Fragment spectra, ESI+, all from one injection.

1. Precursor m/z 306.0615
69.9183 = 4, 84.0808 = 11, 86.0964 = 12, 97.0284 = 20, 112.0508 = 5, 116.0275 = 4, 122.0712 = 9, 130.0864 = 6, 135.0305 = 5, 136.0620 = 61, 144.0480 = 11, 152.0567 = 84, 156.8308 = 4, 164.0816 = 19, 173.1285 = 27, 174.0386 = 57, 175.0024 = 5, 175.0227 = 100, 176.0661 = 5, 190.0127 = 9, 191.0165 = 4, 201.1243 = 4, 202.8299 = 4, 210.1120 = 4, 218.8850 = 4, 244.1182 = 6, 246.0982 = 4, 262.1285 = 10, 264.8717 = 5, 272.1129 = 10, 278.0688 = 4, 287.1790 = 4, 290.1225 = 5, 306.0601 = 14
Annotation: By mass alone: 136.0620 C5H6N5+, 135.0305 C5H3N4O+, 122.0712 C6H8N3+, 97.0284 C5H5O2+, 86.0964 C5H12N+, 84.0808 C5H10N+. Often a marker: 136.0620 (protonated adenine); isomers are possible. Observed at 25 s.

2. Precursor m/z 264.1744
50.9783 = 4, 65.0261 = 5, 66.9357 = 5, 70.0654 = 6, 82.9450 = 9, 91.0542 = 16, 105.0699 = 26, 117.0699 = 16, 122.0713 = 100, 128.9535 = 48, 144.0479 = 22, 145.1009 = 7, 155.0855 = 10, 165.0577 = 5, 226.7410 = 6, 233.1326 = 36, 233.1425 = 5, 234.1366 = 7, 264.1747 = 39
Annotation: Composition C19H22N+; not identified further. Much of the strong signal is not assigned to this ion. Observed at 224 s.

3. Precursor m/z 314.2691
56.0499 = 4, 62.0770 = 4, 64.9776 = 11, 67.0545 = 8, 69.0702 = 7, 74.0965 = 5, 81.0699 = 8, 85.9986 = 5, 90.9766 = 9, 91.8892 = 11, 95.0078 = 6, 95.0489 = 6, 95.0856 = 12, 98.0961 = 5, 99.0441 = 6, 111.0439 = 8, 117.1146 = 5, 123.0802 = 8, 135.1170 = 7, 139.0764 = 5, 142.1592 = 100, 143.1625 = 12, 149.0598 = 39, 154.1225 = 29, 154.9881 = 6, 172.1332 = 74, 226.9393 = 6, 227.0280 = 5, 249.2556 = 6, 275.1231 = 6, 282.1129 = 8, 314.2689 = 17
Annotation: Composition C18H36NO3+; not identified further. A better scan would help confirm this. (p = 0.96). Observed at 237 s.
Peaks:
56.0499 C3H6N+
67.0545 C5H7+
69.0702 C5H9+
74.0965 C4H12N+
81.0699 C6H9+
95.0489 C6H7O+
95.0856 C7H11+
98.0961 C6H12N+
99.0441 C5H7O2+
111.0439 C6H7O2+
123.0802 C8H11O+
135.1170 C10H15+
139.0764 C8H11O2+
142.1592 C9H20N+
154.1225 C9H16NO+
172.1332 C9H18NO2+
314.2689 C18H36NO3+ precursor

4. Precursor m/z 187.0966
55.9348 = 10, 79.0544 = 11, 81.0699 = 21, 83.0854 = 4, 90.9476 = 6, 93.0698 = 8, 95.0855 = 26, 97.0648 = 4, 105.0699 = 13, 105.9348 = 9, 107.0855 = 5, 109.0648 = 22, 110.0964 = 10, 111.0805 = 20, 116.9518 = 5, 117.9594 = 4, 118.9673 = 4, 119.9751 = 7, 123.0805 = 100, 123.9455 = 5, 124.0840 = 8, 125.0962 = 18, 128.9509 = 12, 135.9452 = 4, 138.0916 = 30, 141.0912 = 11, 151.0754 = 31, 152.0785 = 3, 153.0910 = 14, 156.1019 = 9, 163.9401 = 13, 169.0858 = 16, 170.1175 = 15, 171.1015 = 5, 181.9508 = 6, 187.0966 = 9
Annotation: C9H15O4+; most likely C9H14O4 as [M+H]+. No structure assigned. (p = 0.89). Observed at 137 s.
Peaks:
79.0544 C6H7+
81.0699 C6H9+
83.0854 C6H11+
93.0698 C7H9+ (C2H6O4 lost)
95.0855 C7H11+ (C2H4O4 lost)
105.0699 C8H9+ (CH6O4 lost)
107.0855 C8H11+ (CH4O4 lost)
109.0648 C7H9O+ (C2H6O3 lost)
111.0805 C7H11O+ (C2H4O3 lost)
123.0805 C8H11O+ (CH2O2 + H2O lost)
125.0962 C8H13O+ (CH2O3 lost)
141.0912 C8H13O2+ (CH2O2 lost)
151.0754 C9H11O2+ (2 H2O lost)
169.0858 C9H13O3+ (H2O lost)
187.0966 C9H15O4+ precursor

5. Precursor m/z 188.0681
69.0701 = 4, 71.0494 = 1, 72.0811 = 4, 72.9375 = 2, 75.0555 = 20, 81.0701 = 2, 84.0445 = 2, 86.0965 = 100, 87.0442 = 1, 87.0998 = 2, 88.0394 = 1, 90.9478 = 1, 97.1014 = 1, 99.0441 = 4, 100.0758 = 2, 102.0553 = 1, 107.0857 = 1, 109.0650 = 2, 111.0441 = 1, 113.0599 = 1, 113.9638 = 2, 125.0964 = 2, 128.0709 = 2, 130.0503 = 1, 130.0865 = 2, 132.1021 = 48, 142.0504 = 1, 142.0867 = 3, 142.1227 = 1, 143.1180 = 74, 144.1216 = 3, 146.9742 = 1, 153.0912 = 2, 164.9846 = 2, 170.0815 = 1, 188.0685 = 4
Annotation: Composition C9H11NNaO2+; not identified further. Another ion of the same compound would help confirm this. Much of the strong signal is not assigned to this ion. Observed at 32 s.

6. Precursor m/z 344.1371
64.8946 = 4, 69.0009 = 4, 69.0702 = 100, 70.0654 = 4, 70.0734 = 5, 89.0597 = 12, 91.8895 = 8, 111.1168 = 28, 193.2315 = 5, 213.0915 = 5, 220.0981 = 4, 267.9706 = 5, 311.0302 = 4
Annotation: C12H26NO8S+; most likely C12H22O8S as [M+NH4]+. No structure assigned. Another ion of the same compound would help confirm this. (p = 0.74). Observed at 148 s.
Peaks:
69.0702 C5H9+
89.0597 C4H9O2+
111.1168 C8H15+

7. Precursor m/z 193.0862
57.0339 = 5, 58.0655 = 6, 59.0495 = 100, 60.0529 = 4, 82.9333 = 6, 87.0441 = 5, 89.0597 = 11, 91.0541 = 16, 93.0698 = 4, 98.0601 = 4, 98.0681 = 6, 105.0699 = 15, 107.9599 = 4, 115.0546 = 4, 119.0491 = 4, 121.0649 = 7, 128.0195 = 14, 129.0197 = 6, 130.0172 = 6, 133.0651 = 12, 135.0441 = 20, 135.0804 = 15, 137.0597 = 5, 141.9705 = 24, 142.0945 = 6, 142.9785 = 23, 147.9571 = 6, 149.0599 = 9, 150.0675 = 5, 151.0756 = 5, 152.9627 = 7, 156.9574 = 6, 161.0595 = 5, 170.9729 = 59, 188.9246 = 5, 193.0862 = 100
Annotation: Best ion formula, uncertain: C11H13O3+. A better scan would help confirm this. (p = 0.86). Observed at 132 s.
Peaks:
57.0339 C3H5O+
59.0495 C3H7O+
87.0441 C4H7O2+
91.0541 C7H7+
93.0698 C7H9+
105.0699 C8H9+ (C3H4O3 lost)
115.0546 C9H7+ (C2H6O3 lost)
119.0491 C8H7O+ (C3H6O2 lost)
121.0649 C8H9O+ (C3H4O2 lost)
133.0651 C9H9O+ (C2H4O2 lost)
135.0441 C8H7O2+ (C3H6O lost)
135.0804 C9H11O+ (C2H2O2 lost)
137.0597 C8H9O2+ (C3H4O lost)
149.0599 C9H9O2+ (C2H4O lost)
151.0756 C9H11O2+ (C2H2O lost)
161.0595 C10H9O2+ (CH4O lost)
193.0862 C11H13O3+ precursor

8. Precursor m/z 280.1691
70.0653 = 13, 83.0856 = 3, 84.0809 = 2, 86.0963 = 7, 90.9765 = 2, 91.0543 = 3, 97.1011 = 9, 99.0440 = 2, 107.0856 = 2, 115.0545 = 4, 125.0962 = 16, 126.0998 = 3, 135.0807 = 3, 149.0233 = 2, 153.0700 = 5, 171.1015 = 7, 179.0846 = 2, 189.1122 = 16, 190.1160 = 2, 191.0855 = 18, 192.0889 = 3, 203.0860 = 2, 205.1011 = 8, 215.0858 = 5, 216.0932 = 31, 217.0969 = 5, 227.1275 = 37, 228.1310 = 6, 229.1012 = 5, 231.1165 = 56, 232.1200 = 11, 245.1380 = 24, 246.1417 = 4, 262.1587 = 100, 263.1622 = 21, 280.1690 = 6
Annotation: Likely E-10-Hydroxynortriptyline, CNCCC=C1c2ccccc2CC(O)c2ccccc21 (C19H21NO, [M+H]+). (p = 0.73). Observed at 179 s.
Structure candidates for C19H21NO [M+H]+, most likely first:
73% E-10-Hydroxynortriptyline, CNCCC=C1c2ccccc2CC(O)c2ccccc21
27% other
Peaks:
70.0653 C4H8N+
86.0963 C5H12N+
97.1011 C7H13+
115.0545 C9H7+
125.0962 C8H13O+
153.0700 C12H9+
191.0855 C15H11+ (C4H11NO lost)
205.1011 C16H13+ (C3H9NO lost)
216.0932 C17H12+•
231.1165 C18H15+ (CH7NO lost)
262.1587 C19H20N+ (H2O lost)
280.1690 C19H22NO+ precursor

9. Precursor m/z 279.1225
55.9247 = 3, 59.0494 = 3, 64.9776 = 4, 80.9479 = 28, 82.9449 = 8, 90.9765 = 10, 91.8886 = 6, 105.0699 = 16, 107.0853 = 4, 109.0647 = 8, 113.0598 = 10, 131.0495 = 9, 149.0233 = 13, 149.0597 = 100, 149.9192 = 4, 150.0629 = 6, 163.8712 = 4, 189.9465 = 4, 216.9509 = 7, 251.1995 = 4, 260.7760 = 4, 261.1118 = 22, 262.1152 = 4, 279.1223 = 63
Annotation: C15H19O5+; most likely C15H18O5 as [M+H]+. No structure assigned. A better scan would help confirm this. (p = 0.81). Observed at 211 s.
Peaks:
105.0699 C8H9+
109.0647 C7H9O+
113.0598 C6H9O2+
131.0495 C9H7O+
149.0233 C8H5O3+
149.0597 C9H9O2+
261.1118 C15H17O4+ (H2O lost)
279.1223 C15H19O5+ precursor

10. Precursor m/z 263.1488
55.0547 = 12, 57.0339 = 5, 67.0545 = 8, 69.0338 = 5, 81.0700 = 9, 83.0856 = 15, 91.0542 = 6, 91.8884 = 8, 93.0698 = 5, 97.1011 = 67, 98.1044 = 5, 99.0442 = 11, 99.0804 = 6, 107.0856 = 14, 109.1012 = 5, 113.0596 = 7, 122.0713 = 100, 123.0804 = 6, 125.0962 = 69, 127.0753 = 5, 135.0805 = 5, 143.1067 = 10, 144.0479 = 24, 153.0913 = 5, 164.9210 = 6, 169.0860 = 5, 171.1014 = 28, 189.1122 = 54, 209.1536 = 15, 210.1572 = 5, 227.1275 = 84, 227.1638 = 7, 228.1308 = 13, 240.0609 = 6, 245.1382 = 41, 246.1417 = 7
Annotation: Composition C12H23O6+; not identified further. (p = 1.00). Observed at 176 s.
Peaks:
55.0547 C4H7+
57.0339 C3H5O+
67.0545 C5H7+
69.0338 C4H5O+
81.0700 C6H9+
83.0856 C6H11+
91.0542 C7H7+
93.0698 C7H9+
97.1011 C7H13+
99.0442 C5H7O2+
99.0804 C6H11O+
107.0856 C8H11+
109.1012 C8H13+
113.0596 C6H9O2+
123.0804 C8H11O+
125.0962 C8H13O+
127.0753 C7H11O2+
135.0805 C9H11O+
143.1067 C8H15O2+
153.0913 C9H13O2+
169.0860 C9H13O3+ (C3H10O3 lost)
171.1014 C9H15O3+ (C3H8O3 lost)
189.1122 C9H17O4+ (C3H6O2 lost)
227.1275 C12H19O4+ (2 H2O lost)
245.1382 C12H21O5+ (H2O lost)

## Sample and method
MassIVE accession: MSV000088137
